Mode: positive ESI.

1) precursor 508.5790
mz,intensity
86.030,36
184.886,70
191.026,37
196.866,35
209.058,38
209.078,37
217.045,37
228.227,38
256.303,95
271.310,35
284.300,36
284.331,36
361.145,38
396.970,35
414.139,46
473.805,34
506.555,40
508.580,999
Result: Ion formula probably C35H74N+. The call may need more than this one scan. Retention 636 s.

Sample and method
Instrument: maXis
Sample: a blank or control run
Study design: Coral (Porites) samples were collected to allow 3D visualization of the coral metabolome.
Title: 3D Coral Metabolomics
Tags: coral
